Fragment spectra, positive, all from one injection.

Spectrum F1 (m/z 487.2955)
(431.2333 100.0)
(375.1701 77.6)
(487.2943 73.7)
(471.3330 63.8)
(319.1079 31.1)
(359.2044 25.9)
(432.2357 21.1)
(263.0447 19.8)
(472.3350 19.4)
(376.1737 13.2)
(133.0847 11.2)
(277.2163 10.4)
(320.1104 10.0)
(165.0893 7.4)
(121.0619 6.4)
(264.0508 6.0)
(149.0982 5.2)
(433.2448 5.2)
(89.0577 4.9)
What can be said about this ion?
Likely formula C29H43O4P ([M+H]+, ion C29H44O4P+). Class: Organic phosphoric acids and derivatives. Retention time: 8.9 min.
Candidates for C29H43O4P [M+H]+, with the chance of each: CC(C)(C)c1cc2c(c(C(C)(C)C)c1)OP(=O)(O)Oc1c(cc(C(C)(C)C)cc1C(C)(C)C)C2 (0.41) | CC(C)(C)c1cc(C(C)(C)C)c2cc1Cc1cc(c(C(C)(C)C)cc1C(C)(C)C)OP(=O)(O)O2 (0.07) | COP1(=O)Oc2c(cc(C(C)(C)C)cc2C(C)(C)C)-c2cc(C(C)(C)C)cc(C(C)(C)C)c2O1 (0.05) | CC(C)(C)c1cc2c(cc1C(C)(C)C)OP(=O)(O)Oc1cc(C(C)(C)C)c(C(C)(C)C)cc1C2 (0.04) | CC(C)(C)c1cc2c(c(C(C)(C)C)c1)Cc1c(cc(C(C)(C)C)cc1C(C)(C)C)OP(=O)(O)O2 (0.03) | none of these (0.40)
Peak formulas, by exact mass: m/z 263.0447 C13H12O4P+ | m/z 319.1079 C17H20O4P+ | m/z 375.1701 C21H28O4P+ | m/z 431.2333 C25H36O4P+ | m/z 433.2448 C25H38O4P+ | m/z 487.2943 C29H44O4P+ precursor

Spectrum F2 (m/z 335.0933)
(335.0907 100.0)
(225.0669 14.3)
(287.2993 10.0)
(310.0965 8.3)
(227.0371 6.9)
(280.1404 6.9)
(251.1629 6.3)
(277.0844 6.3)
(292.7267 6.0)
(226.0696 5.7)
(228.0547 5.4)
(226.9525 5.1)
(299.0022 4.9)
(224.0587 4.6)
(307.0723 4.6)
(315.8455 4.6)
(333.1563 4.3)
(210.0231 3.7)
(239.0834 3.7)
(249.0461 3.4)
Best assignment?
Best ion formula, uncertain: C20H15O5+. Possibly formed in the source. Retention time: 9.2 min.

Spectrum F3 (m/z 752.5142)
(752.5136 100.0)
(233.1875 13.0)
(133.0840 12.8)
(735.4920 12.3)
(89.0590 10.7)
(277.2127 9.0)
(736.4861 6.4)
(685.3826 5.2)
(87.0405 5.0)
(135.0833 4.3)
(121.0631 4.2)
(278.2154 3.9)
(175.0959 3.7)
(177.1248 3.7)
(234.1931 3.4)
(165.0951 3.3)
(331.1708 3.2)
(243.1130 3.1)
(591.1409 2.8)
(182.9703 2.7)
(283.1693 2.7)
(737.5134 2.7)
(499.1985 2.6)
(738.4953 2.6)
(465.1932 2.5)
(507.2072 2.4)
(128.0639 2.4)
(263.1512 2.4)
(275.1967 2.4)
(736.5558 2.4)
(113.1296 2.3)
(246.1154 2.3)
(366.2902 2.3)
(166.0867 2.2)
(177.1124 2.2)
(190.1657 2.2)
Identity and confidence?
Best ion formula, uncertain: C38H74NO13+. Retention time: 8.7 min.
Candidates for C38H70O13 [M+NH4]+, with the chance of each: CCCCCCCCc1ccc(OCCOCCOCCOCCOCCOCCOCCOCCOCCOCCOCCOCCO)cc1 (0.06) | CC(C)(C)CC(C)(C)c1ccc(OCCOCCOCCOCCOCCOCCOCCOCCOCCOCCOCCOCCO)cc1 (0.05) | none of these (0.89)
Peak formulas, by exact mass: m/z 89.0590 C4H9O2+ | m/z 121.0631 C8H9O+ | m/z 133.0840 C6H13O3+ | m/z 166.0867 C9H12NO2+ | m/z 175.0959 C8H15O4+ | m/z 177.1124 C8H17O4+ | m/z 233.1875 C16H25O+ | m/z 277.2127 C18H29O2+ | m/z 283.1693 C19H23O2+ | m/z 735.4920 C38H71O13+ | m/z 736.4861 C37H70NO13+ | m/z 738.4953 C37H72NO13+ | m/z 752.5136 C38H74NO13+ precursor

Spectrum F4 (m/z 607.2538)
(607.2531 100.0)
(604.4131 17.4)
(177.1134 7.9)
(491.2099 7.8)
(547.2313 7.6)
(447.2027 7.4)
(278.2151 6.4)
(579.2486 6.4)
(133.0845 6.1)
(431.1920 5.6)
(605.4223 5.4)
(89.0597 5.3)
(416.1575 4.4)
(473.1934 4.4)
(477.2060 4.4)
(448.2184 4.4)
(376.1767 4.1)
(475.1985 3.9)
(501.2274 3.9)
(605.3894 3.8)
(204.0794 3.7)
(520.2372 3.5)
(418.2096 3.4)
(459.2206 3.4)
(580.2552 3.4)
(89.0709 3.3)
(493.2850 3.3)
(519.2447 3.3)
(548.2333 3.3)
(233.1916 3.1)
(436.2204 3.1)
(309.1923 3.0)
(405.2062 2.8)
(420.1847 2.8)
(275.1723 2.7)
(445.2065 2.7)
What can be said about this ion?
Best ion formula, uncertain: C35H35N4O6+. A better scan would help confirm this. Retention time: 8.9 min.
Peak formulas, by exact mass: m/z 89.0709 C3H9N2O+ | m/z 204.0794 C15H10N+ | m/z 416.1575 C24H22N3O4+ | m/z 418.2096 C25H28N3O3+ | m/z 436.2204 C25H30N3O4+ | m/z 448.2184 C26H30N3O4+ | m/z 491.2099 C30H27N4O3+ | m/z 547.2313 C33H31N4O4+ | m/z 607.2531 C35H35N4O6+ precursor

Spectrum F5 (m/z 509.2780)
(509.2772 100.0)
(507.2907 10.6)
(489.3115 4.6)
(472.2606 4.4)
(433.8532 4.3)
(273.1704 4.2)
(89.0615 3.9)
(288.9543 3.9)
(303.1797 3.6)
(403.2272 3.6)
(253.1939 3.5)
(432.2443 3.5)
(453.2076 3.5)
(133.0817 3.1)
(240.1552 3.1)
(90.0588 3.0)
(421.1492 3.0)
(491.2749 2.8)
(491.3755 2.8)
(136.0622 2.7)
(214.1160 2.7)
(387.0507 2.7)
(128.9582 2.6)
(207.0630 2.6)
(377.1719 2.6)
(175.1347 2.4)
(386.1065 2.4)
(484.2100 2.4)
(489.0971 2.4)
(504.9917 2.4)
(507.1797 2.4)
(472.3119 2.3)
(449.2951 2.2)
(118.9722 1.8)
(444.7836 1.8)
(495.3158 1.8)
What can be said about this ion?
Best ion formula, uncertain: C29H43NaO4P+. Another ion of the same compound would help confirm this. Retention time: 9.0 min.

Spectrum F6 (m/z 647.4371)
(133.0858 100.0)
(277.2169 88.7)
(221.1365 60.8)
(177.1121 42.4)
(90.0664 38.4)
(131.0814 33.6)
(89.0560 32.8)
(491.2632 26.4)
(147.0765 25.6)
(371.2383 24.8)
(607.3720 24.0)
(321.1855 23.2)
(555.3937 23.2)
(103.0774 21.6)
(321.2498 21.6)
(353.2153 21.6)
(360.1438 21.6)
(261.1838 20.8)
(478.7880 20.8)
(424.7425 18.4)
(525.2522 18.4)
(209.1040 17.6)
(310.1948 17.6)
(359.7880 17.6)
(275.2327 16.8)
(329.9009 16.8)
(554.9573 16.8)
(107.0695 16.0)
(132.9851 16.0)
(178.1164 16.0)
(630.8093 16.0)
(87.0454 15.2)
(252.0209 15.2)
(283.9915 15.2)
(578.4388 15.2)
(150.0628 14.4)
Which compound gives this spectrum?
Best ion formula, uncertain: C34H63O11+. Retention time: 9.1 min.

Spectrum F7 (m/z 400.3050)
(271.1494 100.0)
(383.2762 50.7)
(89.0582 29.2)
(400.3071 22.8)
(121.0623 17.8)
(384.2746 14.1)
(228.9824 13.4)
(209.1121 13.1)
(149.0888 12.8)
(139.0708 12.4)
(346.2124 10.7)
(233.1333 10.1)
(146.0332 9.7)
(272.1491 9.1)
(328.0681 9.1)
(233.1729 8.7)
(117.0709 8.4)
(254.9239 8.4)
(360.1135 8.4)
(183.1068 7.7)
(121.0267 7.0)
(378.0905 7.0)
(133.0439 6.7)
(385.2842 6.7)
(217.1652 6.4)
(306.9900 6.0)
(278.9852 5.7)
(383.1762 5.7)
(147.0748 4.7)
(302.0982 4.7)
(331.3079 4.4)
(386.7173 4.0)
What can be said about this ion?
The ion is C22H42NO5+. A better scan would help confirm this. Some main peaks are unassigned, so the spectrum may be mixed. Retention time: 8.9 min.

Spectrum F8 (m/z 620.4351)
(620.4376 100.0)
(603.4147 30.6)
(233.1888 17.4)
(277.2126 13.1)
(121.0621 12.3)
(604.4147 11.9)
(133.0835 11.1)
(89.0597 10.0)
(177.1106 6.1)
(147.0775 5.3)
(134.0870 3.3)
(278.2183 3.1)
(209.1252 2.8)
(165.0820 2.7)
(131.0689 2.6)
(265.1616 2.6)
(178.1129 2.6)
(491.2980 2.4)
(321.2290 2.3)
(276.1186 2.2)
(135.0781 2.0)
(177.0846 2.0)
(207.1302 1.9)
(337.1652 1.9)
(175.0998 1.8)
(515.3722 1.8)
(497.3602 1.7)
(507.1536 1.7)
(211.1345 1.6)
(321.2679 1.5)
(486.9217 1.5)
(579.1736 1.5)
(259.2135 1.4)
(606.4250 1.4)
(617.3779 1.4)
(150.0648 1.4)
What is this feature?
The ion is C32H62NO10+. Retention time: 9.1 min.

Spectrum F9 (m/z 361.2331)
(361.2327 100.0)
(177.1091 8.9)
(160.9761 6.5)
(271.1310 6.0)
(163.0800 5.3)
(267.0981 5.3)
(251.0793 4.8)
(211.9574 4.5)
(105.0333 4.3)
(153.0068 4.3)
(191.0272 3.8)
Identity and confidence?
Best ion formula, uncertain: C22H33O4+. A better scan would help confirm this. Retention time: 9.1 min.

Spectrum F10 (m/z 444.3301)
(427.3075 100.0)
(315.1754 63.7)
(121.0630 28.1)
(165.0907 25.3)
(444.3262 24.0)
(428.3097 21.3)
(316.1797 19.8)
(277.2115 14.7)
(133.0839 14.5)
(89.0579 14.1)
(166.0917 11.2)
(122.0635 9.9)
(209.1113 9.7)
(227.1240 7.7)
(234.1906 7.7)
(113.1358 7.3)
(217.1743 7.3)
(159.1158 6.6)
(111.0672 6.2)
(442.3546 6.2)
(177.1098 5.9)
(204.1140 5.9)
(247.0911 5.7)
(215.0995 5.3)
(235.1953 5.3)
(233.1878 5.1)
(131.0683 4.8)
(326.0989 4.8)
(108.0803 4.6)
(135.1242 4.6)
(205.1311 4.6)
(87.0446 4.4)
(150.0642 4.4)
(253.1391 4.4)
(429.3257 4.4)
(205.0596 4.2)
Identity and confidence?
[M+NH4]+ of C24H42O6, probably CC(C)(C)CC(C)(C)c1ccc(OCCOCCOCCOCCOCCO)cc1. Class: Benzene and substituted derivatives. A better scan would help confirm this. Retention time: 8.8 min.
Candidates for C24H42O6 [M+NH4]+, with the chance of each: CC(C)(C)CC(C)(C)c1ccc(OCCOCCOCCOCCOCCO)cc1 (0.72) | none of these (0.28)
Peak formulas, by exact mass: m/z 87.0446 C4H7O2+ | m/z 121.0630 C8H9O+ | m/z 131.0683 C6H11O3+ | m/z 159.1158 C12H15+ | m/z 165.0907 C10H13O2+ | m/z 233.1878 C16H25O+ | m/z 427.3075 C24H43O6+ | m/z 444.3262 C24H46NO6+ precursor

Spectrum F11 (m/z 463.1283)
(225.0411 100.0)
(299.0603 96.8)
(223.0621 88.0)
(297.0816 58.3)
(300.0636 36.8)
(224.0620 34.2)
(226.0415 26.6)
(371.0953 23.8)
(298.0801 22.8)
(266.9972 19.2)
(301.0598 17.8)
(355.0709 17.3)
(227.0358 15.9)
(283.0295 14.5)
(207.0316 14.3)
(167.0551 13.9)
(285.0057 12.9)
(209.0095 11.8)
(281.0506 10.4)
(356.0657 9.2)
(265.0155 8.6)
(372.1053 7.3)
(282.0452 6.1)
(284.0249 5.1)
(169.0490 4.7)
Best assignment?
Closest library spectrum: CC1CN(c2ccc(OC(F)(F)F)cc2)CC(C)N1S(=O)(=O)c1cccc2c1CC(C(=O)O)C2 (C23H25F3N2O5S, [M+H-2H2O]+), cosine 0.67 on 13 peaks; too weak to name it. Retention time: 9.2 min.

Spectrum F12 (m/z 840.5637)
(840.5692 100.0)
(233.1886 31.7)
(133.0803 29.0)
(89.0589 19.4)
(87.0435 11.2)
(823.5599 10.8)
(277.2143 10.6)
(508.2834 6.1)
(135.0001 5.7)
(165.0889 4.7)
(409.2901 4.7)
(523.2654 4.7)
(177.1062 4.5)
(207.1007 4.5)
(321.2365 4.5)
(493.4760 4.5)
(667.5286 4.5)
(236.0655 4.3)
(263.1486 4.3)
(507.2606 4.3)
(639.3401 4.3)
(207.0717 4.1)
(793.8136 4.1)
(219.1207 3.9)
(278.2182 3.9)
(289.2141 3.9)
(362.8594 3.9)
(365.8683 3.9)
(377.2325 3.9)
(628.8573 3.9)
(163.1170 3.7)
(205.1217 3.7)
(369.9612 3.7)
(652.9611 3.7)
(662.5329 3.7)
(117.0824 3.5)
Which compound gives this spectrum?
Best ion formula, uncertain: C42H82NO15+. This spectrum alone may not be enough to confirm it. Retention time: 8.8 min.
Peak formulas, by exact mass: m/z 87.0435 C4H7O2+ | m/z 89.0589 C4H9O2+ | m/z 165.0889 C10H13O2+ | m/z 205.1217 C13H17O2+ | m/z 207.1007 C12H15O3+ | m/z 219.1207 C10H19O5+ | m/z 233.1886 C16H25O+ | m/z 263.1486 C12H23O6+ | m/z 277.2143 C18H29O2+ | m/z 289.2141 C19H29O2+ | m/z 377.2325 C22H33O5+ | m/z 507.2606 C20H43O14+ | m/z 662.5329 C40H72NO6+ | m/z 667.5286 C36H75O10+ | m/z 840.5692 C42H82NO15+ precursor

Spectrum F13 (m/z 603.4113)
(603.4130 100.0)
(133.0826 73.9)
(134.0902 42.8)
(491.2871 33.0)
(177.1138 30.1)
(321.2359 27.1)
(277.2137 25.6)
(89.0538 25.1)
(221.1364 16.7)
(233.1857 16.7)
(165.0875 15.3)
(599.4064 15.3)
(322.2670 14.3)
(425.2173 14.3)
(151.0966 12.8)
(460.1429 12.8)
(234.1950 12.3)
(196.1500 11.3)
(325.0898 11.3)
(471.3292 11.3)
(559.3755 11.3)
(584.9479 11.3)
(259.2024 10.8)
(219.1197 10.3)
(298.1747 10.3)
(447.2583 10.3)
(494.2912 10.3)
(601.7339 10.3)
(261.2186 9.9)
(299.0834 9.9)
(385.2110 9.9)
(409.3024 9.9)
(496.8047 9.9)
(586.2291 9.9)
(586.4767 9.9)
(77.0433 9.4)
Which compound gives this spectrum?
Best ion formula, uncertain: C32H59O10+. A better scan would help confirm this. Retention time: 8.8 min.

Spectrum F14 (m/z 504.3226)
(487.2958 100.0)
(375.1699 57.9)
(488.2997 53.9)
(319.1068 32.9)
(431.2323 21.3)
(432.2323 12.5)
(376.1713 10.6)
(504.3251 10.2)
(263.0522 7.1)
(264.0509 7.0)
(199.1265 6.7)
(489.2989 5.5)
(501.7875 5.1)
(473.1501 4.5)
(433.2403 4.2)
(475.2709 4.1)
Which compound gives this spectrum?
Best ion formula, uncertain: C29H47NO4P+. Retention time: 8.9 min.
Candidates for C29H43O4P [M+NH4]+, with the chance of each: CC(C)(C)c1cc2c(c(C(C)(C)C)c1)OP(=O)(O)Oc1c(cc(C(C)(C)C)cc1C(C)(C)C)C2 (0.47) | none of these (0.53)
Peak formulas, by exact mass: m/z 319.1068 C17H20O4P+ | m/z 375.1699 C21H28O4P+ | m/z 431.2323 C25H36O4P+ | m/z 432.2323 C24H35NO4P+ | m/z 487.2958 C29H44O4P+ | m/z 504.3251 C29H47NO4P+ precursor

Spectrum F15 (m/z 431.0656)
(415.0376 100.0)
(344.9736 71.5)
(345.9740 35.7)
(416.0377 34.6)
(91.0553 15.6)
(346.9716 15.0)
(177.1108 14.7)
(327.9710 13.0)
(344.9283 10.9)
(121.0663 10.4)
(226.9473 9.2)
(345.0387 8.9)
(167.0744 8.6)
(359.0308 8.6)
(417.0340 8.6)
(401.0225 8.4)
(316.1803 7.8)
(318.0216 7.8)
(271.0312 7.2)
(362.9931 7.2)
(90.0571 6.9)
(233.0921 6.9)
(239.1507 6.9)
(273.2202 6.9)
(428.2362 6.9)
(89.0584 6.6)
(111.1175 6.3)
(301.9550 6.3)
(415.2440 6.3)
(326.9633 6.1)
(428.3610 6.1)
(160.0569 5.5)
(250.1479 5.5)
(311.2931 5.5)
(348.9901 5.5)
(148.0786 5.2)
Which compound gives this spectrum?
Small ions: 111.1175 C8H15+, 89.0584 C4H9O2+. Retention time: 8.8 min.

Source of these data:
Acquired on: maXis 4G
Run type: blank
Title: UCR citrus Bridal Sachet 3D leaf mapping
Tags: citrus, orange, HLB, greening, leaf
Accession: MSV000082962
